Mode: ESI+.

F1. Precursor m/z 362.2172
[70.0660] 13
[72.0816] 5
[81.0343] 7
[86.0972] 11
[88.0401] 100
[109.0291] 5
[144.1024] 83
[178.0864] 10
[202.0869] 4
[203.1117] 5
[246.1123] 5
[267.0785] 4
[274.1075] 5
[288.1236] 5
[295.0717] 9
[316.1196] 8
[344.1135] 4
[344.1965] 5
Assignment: Tentative composition C17H32NO7+. The call may need more than this one scan. RT 552 s.
Assigned peaks: m/z 70.0660 C4H8N+; m/z 72.0816 C4H10N+; m/z 81.0343 C5H5O+; m/z 86.0972 C5H12N+; m/z 88.0401 C3H6NO2+; m/z 109.0291 C6H5O2+; m/z 144.1024 C7H14NO2+; m/z 178.0864 C10H12NO2+

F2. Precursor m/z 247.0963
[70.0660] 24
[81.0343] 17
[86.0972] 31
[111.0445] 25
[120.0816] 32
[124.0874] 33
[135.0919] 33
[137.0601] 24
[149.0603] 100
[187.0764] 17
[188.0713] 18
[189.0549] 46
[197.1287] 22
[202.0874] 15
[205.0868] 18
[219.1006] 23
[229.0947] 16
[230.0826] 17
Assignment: Losses from the precursor: C2H2O to 205.0868, C2H4O2 to 187.0764. Fragments with one fitting formula: 135.0919 C8H11N2+, 124.0874 C6H10N3+, 111.0445 C6H7O2+, 86.0972 C5H12N+, 81.0343 C5H5O+. Commonly read as 86.0972 (leucine or isoleucine immonium), though other structures fit. RT 552 s.

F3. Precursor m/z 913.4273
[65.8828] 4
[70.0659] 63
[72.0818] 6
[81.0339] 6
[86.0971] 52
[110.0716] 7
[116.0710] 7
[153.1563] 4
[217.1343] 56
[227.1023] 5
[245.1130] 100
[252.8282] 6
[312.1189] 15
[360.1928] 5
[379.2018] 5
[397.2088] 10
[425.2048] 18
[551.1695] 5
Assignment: Fragments with one fitting formula: 116.0710 C5H10NO2+, 110.0716 C5H8N3+, 86.0971 C5H12N+, 81.0339 C5H5O+, 70.0659 C4H8N+. Commonly read as 86.0971 (leucine or isoleucine immonium), 70.0659 (proline immonium), though other structures fit. RT 553 s.

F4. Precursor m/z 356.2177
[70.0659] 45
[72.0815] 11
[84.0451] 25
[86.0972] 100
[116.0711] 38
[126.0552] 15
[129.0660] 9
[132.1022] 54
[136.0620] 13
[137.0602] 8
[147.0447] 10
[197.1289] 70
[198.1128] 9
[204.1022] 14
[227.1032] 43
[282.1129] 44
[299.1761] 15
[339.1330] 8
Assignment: Tentative composition C17H30N3O5+. RT 555 s.
Assigned peaks: m/z 70.0659 C4H8N+; m/z 72.0815 C4H10N+; m/z 84.0451 C4H6NO+; m/z 86.0972 C5H12N+; m/z 116.0711 C5H10NO2+; m/z 126.0552 C6H8NO2+; m/z 129.0660 C5H9N2O2+; m/z 132.1022 C6H14NO2+; m/z 136.0620 C4H10NO4+; m/z 137.0602 C8H9O2+; m/z 147.0447 C9H7O2+; m/z 197.1289 C10H17N2O2+; m/z 198.1128 C10H16NO3+; m/z 227.1032 C10H15N2O4+

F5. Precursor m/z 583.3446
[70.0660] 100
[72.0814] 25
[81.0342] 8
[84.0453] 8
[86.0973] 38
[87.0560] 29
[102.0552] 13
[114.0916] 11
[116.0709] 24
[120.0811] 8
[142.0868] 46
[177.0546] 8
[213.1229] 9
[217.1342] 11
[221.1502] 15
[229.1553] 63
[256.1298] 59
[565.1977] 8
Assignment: Fragments with one fitting formula: 142.0868 C7H12NO2+, 120.0811 C8H10N+, 116.0709 C5H10NO2+, 114.0916 C6H12NO+, 102.0552 C4H8NO2+, 87.0560 C3H7N2O+, 86.0973 C5H12N+, 81.0342 C5H5O+, 72.0814 C4H10N+. Commonly read as 86.0973 (leucine or isoleucine immonium), though other structures fit. RT 556 s.

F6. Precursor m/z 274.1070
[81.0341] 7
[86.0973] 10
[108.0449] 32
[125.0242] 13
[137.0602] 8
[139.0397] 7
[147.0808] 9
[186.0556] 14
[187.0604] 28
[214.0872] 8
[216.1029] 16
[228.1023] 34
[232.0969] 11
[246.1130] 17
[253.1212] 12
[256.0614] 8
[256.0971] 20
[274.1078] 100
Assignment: Ion C15H16NO4+, likely [M+H]+ of C15H15NO4; structure open. RT 557 s.
Assigned peaks: m/z 81.0341 C5H5O+; m/z 108.0449 C6H6NO+; m/z 125.0242 C6H5O3+; m/z 137.0602 C8H9O2+; m/z 139.0397 C7H7O3+; m/z 147.0808 C10H11O+; m/z 186.0556 C11H8NO2+ (loss of C4H8O2); m/z 214.0872 C13H12NO2+ (loss of C2H4O2); m/z 216.1029 C13H14NO2+ (loss of C2H2O2); m/z 228.1023 C14H14NO2+ (loss of CH2O2); m/z 232.0969 C13H14NO3+ (loss of C2H2O); m/z 246.1130 C14H16NO3+ (loss of CO); m/z 256.0971 C15H14NO3+ (loss of H2O); m/z 274.1078 C15H16NO4+ precursor

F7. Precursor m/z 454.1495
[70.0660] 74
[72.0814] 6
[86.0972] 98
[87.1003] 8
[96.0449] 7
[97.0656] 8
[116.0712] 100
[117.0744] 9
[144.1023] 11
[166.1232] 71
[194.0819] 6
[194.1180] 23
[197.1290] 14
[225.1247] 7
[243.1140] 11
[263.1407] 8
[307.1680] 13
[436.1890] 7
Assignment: Likely CCOC(=O)c1oc2c(CN3CCCC3C(=O)O)c(O)ccc2c(=O)c1Oc1ccccc1 (C24H23NO8, [M+H]+). RT 557 s.
Assigned peaks: m/z 70.0660 C4H8N+ pyrrolinium (proline/pyrrolidine immonium); m/z 72.0814 C4H10N+; m/z 86.0972 C5H12N+; m/z 96.0449 C5H6NO+; m/z 97.0656 C6H9O+; m/z 116.0712 C5H10NO2+ (*N1CCCC1C(=O)O); m/z 144.1023 C7H14NO2+; m/z 166.1232 C10H16NO+; m/z 194.0819 C10H12NO3+; m/z 194.1180 C11H16NO2+
Possible structures for C24H23NO8 [M+H]+ (probability): CCOC(=O)c1oc2c(CN3CCCC3C(=O)O)c(O)ccc2c(=O)c1Oc1ccccc1 0.73; none of these 0.27

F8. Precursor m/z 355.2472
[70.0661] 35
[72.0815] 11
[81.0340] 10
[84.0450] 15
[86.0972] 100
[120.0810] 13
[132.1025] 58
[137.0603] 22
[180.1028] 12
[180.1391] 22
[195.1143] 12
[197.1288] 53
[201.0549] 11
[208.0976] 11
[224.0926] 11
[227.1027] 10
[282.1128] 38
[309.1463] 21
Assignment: Fragments with one fitting formula: 137.0603 C8H9O2+, 132.1025 C6H14NO2+, 120.0810 C8H10N+, 86.0972 C5H12N+, 84.0450 C4H6NO+, 81.0340 C5H5O+, 72.0815 C4H10N+. Commonly read as 86.0972 (leucine or isoleucine immonium), 84.0450 (glutamate or glutamine fragment), though other structures fit. RT 558 s.

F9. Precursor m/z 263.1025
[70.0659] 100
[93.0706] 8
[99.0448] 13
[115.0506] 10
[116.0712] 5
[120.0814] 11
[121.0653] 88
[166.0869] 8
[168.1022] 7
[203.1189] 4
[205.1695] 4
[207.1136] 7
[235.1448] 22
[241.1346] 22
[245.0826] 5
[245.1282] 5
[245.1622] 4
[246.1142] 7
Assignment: Tentative composition C13H15N2O4+. RT 560 s.
Assigned peaks: m/z 70.0659 C4H8N+; m/z 93.0706 C7H9+; m/z 99.0448 C5H7O2+; m/z 115.0506 C4H7N2O2+; m/z 116.0712 C5H10NO2+; m/z 120.0814 C8H10N+; m/z 121.0653 C8H9O+; m/z 166.0869 C9H12NO2+ (loss of C4H3NO2); m/z 207.1136 C11H15N2O2+ (loss of C2O2)

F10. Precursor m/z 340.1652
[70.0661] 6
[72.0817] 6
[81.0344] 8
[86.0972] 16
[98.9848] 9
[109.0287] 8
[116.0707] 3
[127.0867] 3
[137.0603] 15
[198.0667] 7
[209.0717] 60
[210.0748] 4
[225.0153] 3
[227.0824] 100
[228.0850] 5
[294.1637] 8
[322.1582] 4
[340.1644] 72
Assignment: Tentative formulas, best first: C19H22N3O3+ 0.94. The first would be C19H21N3O3 as [M+H]+. Assuming C19H22N3O3+: assigned ions: 227.0824 C13H11N2O2+, 209.0717 C13H9N2O+, 198.0667 C11H8N3O+, 137.0603 C8H9O2+, 109.0287 C6H5O2+, 86.0972 C5H12N+, 81.0344 C5H5O+, 72.0817 C4H10N+, 70.0661 C4H8N+. RT 560 s.

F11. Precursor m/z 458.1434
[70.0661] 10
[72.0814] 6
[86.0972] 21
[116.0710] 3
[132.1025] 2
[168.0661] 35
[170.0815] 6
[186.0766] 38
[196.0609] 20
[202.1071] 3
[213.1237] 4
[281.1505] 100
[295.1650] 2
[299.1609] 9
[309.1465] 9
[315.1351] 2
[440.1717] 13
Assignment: Fragments with one fitting formula: 170.0815 C8H12NO3+, 168.0661 C8H10NO3+, 86.0972 C5H12N+, 72.0814 C4H10N+. Commonly read as 86.0972 (leucine or isoleucine immonium), though other structures fit. RT 561 s.

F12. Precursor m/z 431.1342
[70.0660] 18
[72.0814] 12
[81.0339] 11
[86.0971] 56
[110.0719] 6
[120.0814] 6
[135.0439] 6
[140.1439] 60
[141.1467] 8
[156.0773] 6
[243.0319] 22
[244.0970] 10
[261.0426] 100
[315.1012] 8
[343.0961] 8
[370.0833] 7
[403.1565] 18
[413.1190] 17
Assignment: Fragments with one fitting formula: 156.0773 C6H10N3O2+, 140.1439 C9H18N+, 120.0814 C8H10N+, 110.0719 C5H8N3+, 86.0971 C5H12N+, 81.0339 C5H5O+, 72.0814 C4H10N+. Commonly read as 86.0971 (leucine or isoleucine immonium), though other structures fit. Tentative formulas, best first: C23H19N4O5+ 0.13. RT 562 s.

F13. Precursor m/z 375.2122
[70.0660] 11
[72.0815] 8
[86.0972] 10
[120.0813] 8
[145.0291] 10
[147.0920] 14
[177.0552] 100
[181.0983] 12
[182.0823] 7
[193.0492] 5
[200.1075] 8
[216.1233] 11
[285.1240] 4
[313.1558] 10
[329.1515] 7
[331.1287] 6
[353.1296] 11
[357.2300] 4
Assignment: Fragments with one fitting formula: 147.0920 C9H11N2+, 120.0813 C8H10N+, 86.0972 C5H12N+, 72.0815 C4H10N+. RT 562 s.

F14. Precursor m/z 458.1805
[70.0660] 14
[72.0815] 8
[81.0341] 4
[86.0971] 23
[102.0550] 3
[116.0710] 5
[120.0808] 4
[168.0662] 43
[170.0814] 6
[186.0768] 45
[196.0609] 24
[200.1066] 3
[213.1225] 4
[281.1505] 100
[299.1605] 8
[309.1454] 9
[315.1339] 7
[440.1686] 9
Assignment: Fragments with one fitting formula: 168.0662 C8H10NO3+, 116.0710 C5H10NO2+, 86.0971 C5H12N+, 72.0815 C4H10N+. Commonly read as 86.0971 (leucine or isoleucine immonium), though other structures fit. RT 563 s.

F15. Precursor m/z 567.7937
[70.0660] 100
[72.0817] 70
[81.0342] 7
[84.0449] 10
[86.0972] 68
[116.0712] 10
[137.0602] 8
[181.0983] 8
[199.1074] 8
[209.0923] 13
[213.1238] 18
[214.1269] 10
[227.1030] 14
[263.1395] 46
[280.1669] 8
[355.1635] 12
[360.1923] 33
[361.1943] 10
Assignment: Fragments with one fitting formula: 116.0712 C5H10NO2+, 86.0972 C5H12N+, 84.0449 C4H6NO+, 81.0342 C5H5O+. Commonly read as 86.0972 (leucine or isoleucine immonium), though other structures fit. RT 564 s.

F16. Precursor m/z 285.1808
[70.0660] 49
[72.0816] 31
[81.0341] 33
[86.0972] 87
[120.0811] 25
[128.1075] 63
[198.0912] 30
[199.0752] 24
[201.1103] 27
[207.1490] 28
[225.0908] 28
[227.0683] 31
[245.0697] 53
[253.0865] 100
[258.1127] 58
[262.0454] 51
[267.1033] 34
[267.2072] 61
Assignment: Tentative composition C14H25N2O4+. Another ion of the same compound would help confirm this. RT 565 s.

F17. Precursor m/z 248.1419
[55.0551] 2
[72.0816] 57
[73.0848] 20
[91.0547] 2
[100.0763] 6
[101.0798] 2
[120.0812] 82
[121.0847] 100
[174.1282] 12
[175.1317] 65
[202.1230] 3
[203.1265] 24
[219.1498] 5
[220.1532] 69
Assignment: Fragments with one fitting formula: 174.1282 C12H16N+, 120.0812 C8H10N+, 100.0763 C5H10NO+, 72.0816 C4H10N+. Commonly read as 120.0812 (phenylalanine immonium), though other structures fit. RT 566 s.

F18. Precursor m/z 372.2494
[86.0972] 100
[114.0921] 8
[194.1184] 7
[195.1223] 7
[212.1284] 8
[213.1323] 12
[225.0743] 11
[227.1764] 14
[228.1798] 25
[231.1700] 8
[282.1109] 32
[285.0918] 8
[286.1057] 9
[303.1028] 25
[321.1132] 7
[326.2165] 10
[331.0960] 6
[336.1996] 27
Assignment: Ion C18H34N3O5+, likely [M+H]+ of C18H33N3O5; structure open. RT 566 s.

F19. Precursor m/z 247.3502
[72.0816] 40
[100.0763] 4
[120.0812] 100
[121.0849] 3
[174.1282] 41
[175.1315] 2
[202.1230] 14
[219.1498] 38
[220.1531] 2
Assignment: Not annotated. RT 566 s.

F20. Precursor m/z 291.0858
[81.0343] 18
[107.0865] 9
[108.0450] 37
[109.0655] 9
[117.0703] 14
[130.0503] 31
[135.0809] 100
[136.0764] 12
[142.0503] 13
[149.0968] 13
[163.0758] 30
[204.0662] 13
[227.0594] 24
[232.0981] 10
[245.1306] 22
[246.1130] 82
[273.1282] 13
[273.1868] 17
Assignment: Tentative composition C15H15O6+. Another ion of the same compound would help confirm this. RT 567 s.

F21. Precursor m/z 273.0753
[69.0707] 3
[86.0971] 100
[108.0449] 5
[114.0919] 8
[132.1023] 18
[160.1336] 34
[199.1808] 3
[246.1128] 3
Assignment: Fragments with one fitting formula: 132.1023 C6H14NO2+, 114.0919 C6H12NO+, 86.0971 C5H12N+. Commonly read as 86.0971 (leucine or isoleucine immonium), though other structures fit. RT 568 s.

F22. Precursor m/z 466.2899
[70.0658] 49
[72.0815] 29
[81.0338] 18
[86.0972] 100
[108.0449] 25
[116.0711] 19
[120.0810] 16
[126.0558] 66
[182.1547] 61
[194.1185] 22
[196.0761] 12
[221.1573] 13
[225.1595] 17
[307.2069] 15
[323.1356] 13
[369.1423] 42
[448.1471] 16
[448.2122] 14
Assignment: Fragments with one fitting formula: 126.0558 C6H8NO2+, 120.0810 C8H10N+, 116.0711 C5H10NO2+, 108.0449 C6H6NO+, 86.0972 C5H12N+, 81.0338 C5H5O+, 72.0815 C4H10N+, 70.0658 C4H8N+. Commonly read as 120.0810 (phenylalanine immonium), 86.0972 (leucine or isoleucine immonium), 70.0658 (proline immonium), though other structures fit. Tentative formulas, best first: C26H45NO2PS+ 0.09. RT 569 s.

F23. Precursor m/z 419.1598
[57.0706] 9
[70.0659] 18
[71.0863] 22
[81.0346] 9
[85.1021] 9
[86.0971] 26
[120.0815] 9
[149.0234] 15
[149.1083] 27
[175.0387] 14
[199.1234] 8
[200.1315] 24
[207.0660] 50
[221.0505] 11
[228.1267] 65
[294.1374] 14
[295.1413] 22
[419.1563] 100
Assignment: Fragments with one fitting formula: 149.1083 C9H13N2+, 149.0234 C8H5O3+, 120.0815 C8H10N+, 86.0971 C5H12N+, 71.0863 C5H11+, 70.0659 C4H8N+, 57.0706 C4H9+. Commonly read as 149.0234 (phthalate), 86.0971 (leucine or isoleucine immonium), 70.0659 (proline immonium), though other structures fit. RT 574 s.

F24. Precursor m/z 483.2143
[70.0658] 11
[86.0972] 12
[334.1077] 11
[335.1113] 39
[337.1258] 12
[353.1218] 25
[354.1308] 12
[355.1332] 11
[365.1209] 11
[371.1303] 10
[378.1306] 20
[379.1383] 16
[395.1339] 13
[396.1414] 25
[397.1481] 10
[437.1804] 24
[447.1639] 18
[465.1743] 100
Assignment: Fragments with one fitting formula: 86.0972 C5H12N+, 70.0658 C4H8N+. RT 574 s.

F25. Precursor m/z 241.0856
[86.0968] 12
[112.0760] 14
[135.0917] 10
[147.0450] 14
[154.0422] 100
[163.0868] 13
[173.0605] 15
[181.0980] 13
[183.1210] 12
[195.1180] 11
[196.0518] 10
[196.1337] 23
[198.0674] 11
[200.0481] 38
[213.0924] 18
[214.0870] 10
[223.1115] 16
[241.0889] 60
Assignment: Losses from the precursor: CO to 213.0924. Fragments with one fitting formula: 163.0868 C9H11N2O+, 112.0760 C6H10NO+, 86.0968 C5H12N+. RT 574 s.

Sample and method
Source given for the study: cereal vinegar sediment (food)
MS platform: Q Exactive HF-X
Sample metadata: material: cereal vinegar sediment; method: positive mode, HSS T3, Q Exactive HF-X; extract: 80% methanol
Study: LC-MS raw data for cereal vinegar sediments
Tags: cereal vinegar sediment, LC-MS
Accession: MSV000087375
